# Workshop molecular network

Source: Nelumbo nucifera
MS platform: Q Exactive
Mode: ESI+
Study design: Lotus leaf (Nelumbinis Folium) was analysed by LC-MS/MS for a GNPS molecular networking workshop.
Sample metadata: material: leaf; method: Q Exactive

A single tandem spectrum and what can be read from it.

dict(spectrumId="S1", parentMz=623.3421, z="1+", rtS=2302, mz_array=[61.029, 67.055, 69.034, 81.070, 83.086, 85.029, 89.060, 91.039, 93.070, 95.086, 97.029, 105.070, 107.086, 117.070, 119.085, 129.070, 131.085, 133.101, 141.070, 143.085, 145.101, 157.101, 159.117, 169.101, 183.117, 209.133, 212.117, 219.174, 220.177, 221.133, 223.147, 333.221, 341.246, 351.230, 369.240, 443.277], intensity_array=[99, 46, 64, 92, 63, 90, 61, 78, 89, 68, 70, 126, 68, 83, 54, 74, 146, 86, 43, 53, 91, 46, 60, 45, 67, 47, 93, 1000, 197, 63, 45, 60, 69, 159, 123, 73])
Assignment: Ion formula probably C33H51O11+. Estimated probability 0.77.
Assigned peaks: 221.133 C17H17+; 219.174 C15H23O+; 209.133 C16H17+; 183.117 C14H15+; 169.101 C13H13+; 159.117 C12H15+; 157.101 C12H13+; 145.101 C11H13+; 141.070 C11H9+; 133.101 C10H13+; 131.085 C10H11+; 129.070 C10H9+; 119.085 C9H11+; 117.070 C9H9+; 107.086 C8H11+; 105.070 C8H9+; 97.029 C5H5O2+; 95.086 C7H11+; 93.070 C7H9+; 91.039 C3H7O3+; 89.060 C4H9O2+; 85.029 C4H5O2+; 83.086 C6H11+; 81.070 C6H9+; 69.034 C4H5O+; 67.055 C5H7+; 61.029 C2H5O2+
